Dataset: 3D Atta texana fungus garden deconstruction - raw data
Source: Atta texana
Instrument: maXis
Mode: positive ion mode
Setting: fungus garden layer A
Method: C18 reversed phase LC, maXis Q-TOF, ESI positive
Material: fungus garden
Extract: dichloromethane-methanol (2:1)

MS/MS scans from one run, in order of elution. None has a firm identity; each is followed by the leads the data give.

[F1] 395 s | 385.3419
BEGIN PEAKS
95.087 / 6
97.066 / 15
97.101 / 6 C7H13+
107.085 / 6 C8H11+
109.101 / 10 C8H13+
149.132 / 8 C11H17+
268.299 / 100 C18H38N+
269.302 / 21
282.314 / 7
292.299 / 27 C20H38N+
293.284 / 11 C20H37O+
310.310 / 51 C20H40NO+
311.307 / 21 C19H39N2O+
385.342 / 14 precursor
END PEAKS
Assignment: Ion formula probably C22H45N2O3+. This scan alone may not settle the call.

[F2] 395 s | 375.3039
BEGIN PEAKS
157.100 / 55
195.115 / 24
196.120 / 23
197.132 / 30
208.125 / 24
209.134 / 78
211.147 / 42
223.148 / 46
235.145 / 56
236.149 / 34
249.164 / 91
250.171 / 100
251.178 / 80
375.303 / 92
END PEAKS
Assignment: Composition C28H39+; not identified further. This scan alone may not settle the call.

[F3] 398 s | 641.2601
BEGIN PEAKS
491.207 / 40
535.231 / 29 C31H35O8+
536.239 / 75 C29H34N3O7+
537.247 / 41
554.251 / 22
563.231 / 23 C33H31N4O5+
564.232 / 38 C30H34N3O8+
579.254 / 27
581.238 / 34 C33H33N4O6+
608.261 / 39
623.250 / 62 C35H35N4O7+
639.241 / 51
639.405 / 24
641.260 / 100 precursor
END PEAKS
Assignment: Composition C35H37N4O8+; not identified further. This scan alone may not settle the call.

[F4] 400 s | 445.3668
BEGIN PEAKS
107.086 / 26
109.101 / 27 C8H13+
121.101 / 23
147.116 / 27 C11H15+
149.132 / 21 C11H17+
157.101 / 31 C12H13+
159.117 / 37 C12H15+
175.112 / 43 C12H15O+
191.106 / 25 C12H15O2+
269.190 / 26
409.347 / 32 C29H45O+
427.358 / 36 C29H47O2+
443.335 / 82
445.365 / 100 precursor
END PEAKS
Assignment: Likely formula C29H48O3 ([M+H]+, ion C29H49O3+). Class: Steroids and steroid derivatives.

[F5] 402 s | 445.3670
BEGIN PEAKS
121.101 / 23
135.117 / 36 C10H15+
147.117 / 30 C11H15+
157.100 / 27
161.132 / 27 C12H17+
175.112 / 68 C12H15O+
191.105 / 38
269.188 / 44
287.201 / 77 C19H27O2+
409.347 / 33 C29H45O+
427.356 / 64 C29H47O2+
428.361 / 32
443.335 / 59
445.366 / 100 precursor
END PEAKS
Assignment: Likely formula C29H48O3 ([M+H]+, ion C29H49O3+). Class: Steroids and steroid derivatives.

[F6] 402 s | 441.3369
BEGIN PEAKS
95.087 / 74
107.085 / 75 C8H11+
121.101 / 55
133.103 / 69
135.116 / 82 C10H15+
137.133 / 69 C10H17+
145.101 / 70
147.118 / 63
159.117 / 100 C12H15+
175.111 / 75 C12H15O+
175.148 / 70 C13H19+
189.161 / 62
215.141 / 55
441.334 / 87 precursor
END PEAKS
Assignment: Composition C29H45O3+; not identified further. This scan alone may not settle the call.

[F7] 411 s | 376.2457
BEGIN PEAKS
136.114 / 8
155.107 / 5 C9H15O2+
157.101 / 4 C12H13+
164.108 / 4
181.101 / 3 C14H13+
182.119 / 3
204.101 / 11 C12H14NO2+
249.161 / 3
250.173 / 7 C19H22+•
264.120 / 33 C12H19NNaO4+
265.122 / 4
316.225 / 22 C18H31NNaO2+
317.225 / 4
376.246 / 100 precursor
END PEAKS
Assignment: Ion formula probably C20H35NNaO4+.

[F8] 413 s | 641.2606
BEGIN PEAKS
490.197 / 50 C27H28N3O6+
491.203 / 60 C27H29N3O6+•
501.227 / 21
537.248 / 22
554.252 / 51 C34H36NO6+
555.253 / 26
579.316 / 16
581.235 / 34
582.242 / 16
591.221 / 41 C34H31N4O6+
623.243 / 23
624.248 / 19
639.332 / 25
641.260 / 100 precursor
END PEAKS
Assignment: Ion formula probably C35H37N4O8+. Class: Tetrapyrroles and derivatives.

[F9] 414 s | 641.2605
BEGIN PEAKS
490.200 / 40 C32H28NO4+
491.203 / 37 C27H29N3O6+•
519.291 / 21
554.252 / 72
555.261 / 37 C32H35N4O5+
561.248 / 33
579.304 / 23
581.238 / 29 C33H33N4O6+
581.277 / 24
620.241 / 25
621.265 / 25
639.247 / 24
639.331 / 43
641.260 / 100 precursor
END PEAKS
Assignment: Ion formula probably C35H37N4O8+. Class: Tetrapyrroles and derivatives.

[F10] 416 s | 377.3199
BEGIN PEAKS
107.086 / 13 C8H11+
129.069 / 12 C10H9+
131.085 / 11 C10H11+
142.077 / 11 C11H10+•
145.100 / 13
157.101 / 100 C12H13+
159.117 / 47 C12H15+
183.118 / 11
197.132 / 14 C15H17+
211.149 / 11 C16H19+
237.165 / 10
251.180 / 11 C19H23+
252.186 / 12 C19H24+•
377.320 / 42 precursor
END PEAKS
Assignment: Ion formula probably C28H41+.

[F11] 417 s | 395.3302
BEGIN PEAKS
105.071 / 55
119.086 / 80 C9H11+
133.102 / 52
143.087 / 56
145.101 / 93
157.100 / 92 C12H13+
159.117 / 100 C12H15+
171.117 / 47 C13H15+
183.118 / 45
185.133 / 50
197.133 / 63 C15H17+
211.147 / 83 C16H19+
223.149 / 48 C17H19+
251.178 / 47
END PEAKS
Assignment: Composition C28H43O+; not identified further. Class: Steroids and steroid derivatives. This scan alone may not settle the call.
Possible structures (probability): Cerevisterol, CC(C)C(C)C=CC(C)C1CCC2C3=CC(O)C4(O)CC(O)CCC4(C)C3CCC21C as [M+H-2H2O]+, p=0.28; ergosta-5,7,22,24(28)-tetraen-3beta-ol, C=C(C=CC(C)C1CCC2C3=CC=C4CC(O)CCC4(C)C3CCC21C)C(C)C as [M+H]+, p=0.13; 2beta,3beta,12alpha-trihydroxyergosta-7,22-diene, CC(C)C(C)C=CC(C)C1CCC2C3=CCC4CC(O)C(O)CC4(C)C3CC(O)C21C as [M+H-2H2O]+, p=0.06; none of these, p=0.53

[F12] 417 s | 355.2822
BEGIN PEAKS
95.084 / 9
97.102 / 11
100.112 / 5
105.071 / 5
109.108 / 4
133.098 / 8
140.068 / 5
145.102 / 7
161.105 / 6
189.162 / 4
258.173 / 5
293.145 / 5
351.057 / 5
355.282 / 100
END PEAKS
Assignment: Ion formula probably C21H39O4+. This scan alone may not settle the call.

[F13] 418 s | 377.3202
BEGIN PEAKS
121.102 / 19
143.086 / 38 C11H11+
145.098 / 19
149.131 / 16
157.101 / 100 C12H13+
159.118 / 61
171.116 / 18 C13H15+
185.126 / 16
196.124 / 23 C15H16+•
208.124 / 16 C16H16+•
249.161 / 19
251.176 / 42
375.299 / 33
377.322 / 39 precursor
END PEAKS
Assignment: Ion formula probably C28H41+. This scan alone may not settle the call.

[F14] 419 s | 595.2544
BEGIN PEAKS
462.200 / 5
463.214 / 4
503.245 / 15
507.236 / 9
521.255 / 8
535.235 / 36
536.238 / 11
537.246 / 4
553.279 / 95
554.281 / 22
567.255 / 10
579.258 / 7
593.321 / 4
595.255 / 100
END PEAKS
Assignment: Likely formula C34H34N4O6 ([M+H]+, ion C34H35N4O6+).

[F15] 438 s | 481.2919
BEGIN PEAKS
355.223 / 60 C21H32NaO3+
356.228 / 14
357.230 / 2
373.234 / 2
481.292 / 100 precursor
END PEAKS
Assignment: Likely formula C28H42O5 ([M+Na]+, ion C28H42NaO5+). Class: Prenol lipids.
Possible structures for C28H42O5 [M+Na]+ (probability): Chaxine B, CC(C)C(C)C=CC(C)C1CCC2C(=CC(=O)OC3(C)CCC(O)CC3=O)C(=O)CCC21C, p=0.30; CC(C)C(C)C=CC(C)C1CCC2C(=CC(=O)OC3CCC(C)(O)C(=O)C3)C(=O)CCC21C, p=0.05; none of these, p=0.65

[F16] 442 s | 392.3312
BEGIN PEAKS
158.098 / 2
161.133 / 2 C12H17+
172.112 / 24 C12H14N+
173.116 / 5
174.127 / 8 C12H16N+
209.133 / 3 C16H17+
223.148 / 3 C17H19+
235.146 / 2
252.176 / 2 C18H22N+
267.197 / 3 C19H25N+•
268.204 / 3
375.303 / 3 C28H39+
377.309 / 2
392.331 / 100 precursor
END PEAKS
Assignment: Ion formula probably C28H42N+. This scan alone may not settle the call.

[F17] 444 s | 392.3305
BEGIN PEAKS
107.085 / 2 C8H11+
133.102 / 2
157.101 / 2 C12H13+
161.136 / 2
172.112 / 27 C12H14N+
173.117 / 3
174.127 / 8 C12H16N+
249.163 / 3 C19H21+
250.168 / 3
252.174 / 3 C18H22N+
267.197 / 3 C19H25N+•
375.303 / 4 C28H39+
377.305 / 2
392.330 / 100 precursor
END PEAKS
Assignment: Ion formula probably C28H42N+. This scan alone may not settle the call.

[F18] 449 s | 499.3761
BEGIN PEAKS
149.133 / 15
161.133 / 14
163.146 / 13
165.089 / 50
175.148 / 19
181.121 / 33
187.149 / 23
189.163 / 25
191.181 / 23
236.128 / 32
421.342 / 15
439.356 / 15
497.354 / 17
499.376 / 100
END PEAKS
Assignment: Ion formula probably C32H51O4+.

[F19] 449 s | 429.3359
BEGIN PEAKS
107.087 / 80
133.099 / 92
135.117 / 77 C10H15+
143.085 / 51 C11H11+
145.102 / 87
147.116 / 88 C11H15+
157.101 / 57 C12H13+
159.117 / 65 C12H15+
161.132 / 57 C12H17+
199.148 / 95 C15H19+
213.162 / 100
239.180 / 59 C18H23+
283.241 / 46 C21H31+
411.326 / 46 C28H43O2+
END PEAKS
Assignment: Likely formula C28H44O3 ([M+H]+, ion C28H45O3+). Class: Steroids and steroid derivatives.

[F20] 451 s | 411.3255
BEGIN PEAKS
95.087 / 11
109.104 / 12
133.100 / 15
145.102 / 14
151.077 / 12
173.095 / 92 C12H13O+
175.112 / 19 C12H15O+
187.147 / 13
191.106 / 100 C12H15O2+
201.126 / 13 C14H17O+
213.124 / 13
215.142 / 17 C15H19O+
393.315 / 15 C28H41O+
411.321 / 11 precursor
END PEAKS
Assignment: Ion formula probably C28H43O2+. This scan alone may not settle the call.

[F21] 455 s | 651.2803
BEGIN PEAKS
459.212 / 1
460.222 / 1 C27H30N3O4+
461.229 / 1
533.256 / 4
534.256 / 1
575.262 / 1
591.260 / 11 C35H35N4O5+
592.265 / 3
593.274 / 23 C35H37N4O5+
594.279 / 8
595.283 / 2
619.258 / 1
623.284 / 1
651.281 / 100 precursor
END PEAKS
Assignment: Ion formula probably C37H39N4O7+. This scan alone may not settle the call.

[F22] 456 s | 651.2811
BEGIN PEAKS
460.224 / 1
461.233 / 1
533.257 / 5 C35H35NO4+•
534.258 / 1
575.264 / 2 C35H35N4O4+
591.259 / 11 C35H35N4O5+
592.262 / 3
593.275 / 23 C35H37N4O5+
594.275 / 10
595.283 / 2 C36H39N2O6+
623.278 / 1
635.286 / 3
636.285 / 2
651.280 / 100 precursor
END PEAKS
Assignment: Ion formula probably C37H39N4O7+. This scan alone may not settle the call.

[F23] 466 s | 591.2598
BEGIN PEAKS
459.219 / 2
460.225 / 2
472.223 / 2
473.233 / 2
487.249 / 4
503.244 / 4
531.238 / 100 C33H31N4O3+
532.241 / 39
533.251 / 23
534.256 / 4
563.264 / 2
591.259 / 100 precursor
END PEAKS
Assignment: Likely formula C35H34N4O5 ([M+H]+, ion C35H35N4O5+). This scan alone may not settle the call.

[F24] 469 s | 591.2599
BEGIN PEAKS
322.164 / 4 C17H24NO5+
350.162 / 3
459.221 / 4
460.221 / 4 C27H30N3O4+
461.232 / 3
474.233 / 4
487.247 / 5
503.243 / 6 C32H31N4O2+
505.225 / 3 C31H29N4O3+
531.238 / 64 C33H31N4O3+
532.242 / 25
533.253 / 31 C33H33N4O3+
534.256 / 10
591.260 / 100 precursor
END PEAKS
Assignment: Likely formula C35H34N4O5 ([M+H]+, ion C35H35N4O5+). This scan alone may not settle the call.

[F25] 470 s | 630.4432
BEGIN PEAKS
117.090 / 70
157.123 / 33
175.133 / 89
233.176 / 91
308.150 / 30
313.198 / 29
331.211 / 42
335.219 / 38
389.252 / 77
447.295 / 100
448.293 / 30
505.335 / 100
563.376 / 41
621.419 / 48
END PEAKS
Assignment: Low-mass fragments fit 157.123 C9H17O2+.

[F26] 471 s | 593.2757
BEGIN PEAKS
147.115 / 4
190.122 / 4 C12H16NO+
251.142 / 4 C18H19O+
322.160 / 6 C24H20N+
363.260 / 3
447.214 / 3
460.230 / 4
461.235 / 7
531.237 / 15 C33H31N4O3+
532.248 / 7
533.253 / 37 C33H33N4O3+
534.255 / 11
591.257 / 29
593.276 / 100 precursor
END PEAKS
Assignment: Ion formula probably C35H37N4O5+.

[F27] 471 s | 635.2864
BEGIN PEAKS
460.226 / 3 C32H30NO2+
491.244 / 3
501.228 / 3
505.339 / 2
550.257 / 28 C35H36NO5+
551.262 / 6
572.390 / 2
575.267 / 19 C35H35N4O4+
576.271 / 7
576.386 / 2
607.254 / 3 C35H35N4O6+
632.417 / 5
633.404 / 5
635.286 / 100 precursor
END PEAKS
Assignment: Ion formula probably C37H39N4O6+. This scan alone may not settle the call.

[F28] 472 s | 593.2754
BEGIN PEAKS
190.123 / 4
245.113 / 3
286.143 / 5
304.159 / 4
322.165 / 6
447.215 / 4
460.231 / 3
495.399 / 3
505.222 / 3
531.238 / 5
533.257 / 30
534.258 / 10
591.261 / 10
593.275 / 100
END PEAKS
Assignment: Ion formula probably C35H37N4O5+.

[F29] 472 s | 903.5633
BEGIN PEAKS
503.245 / 9
521.258 / 9
537.250 / 32 C32H33N4O4+
538.256 / 42
539.258 / 13
565.244 / 33 C33H33N4O5+
566.250 / 13
581.274 / 14 C34H37N4O5+
607.256 / 18 C35H35N4O6+
625.265 / 100 C35H37N4O7+
626.269 / 38
885.551 / 14 C55H73N4O6+
886.558 / 10 C55H74N4O6+•
903.560 / 65 precursor
END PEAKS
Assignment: Ion formula probably C55H75N4O7+. This scan alone may not settle the call.
Possible structures for C55H74N4O7 [M+H]+ (probability): C=Cc1c(C)c2cc3nc(c4c5nc(cc6[nH]c(cc1[nH]2)c(C)c6CC)C(C)=C5C(=O)OC4(O)C(=O)OC)C(CCC(=O)OCC=C(C)CCCC(C)CCCC(C)CCCC(C)C)C3C, p=0.10; C=Cc1c(C)c2cc3nc(c4c5nc(cc6[nH]c(cc1[nH]2)c(C)c6CC)C(C)=C5C1(O)OOC41C(=O)OC)C(CCC(=O)OCC=C(C)CCCC(C)CCCC(C)CCCC(C)C)C3C, p=0.05; none of these, p=0.85
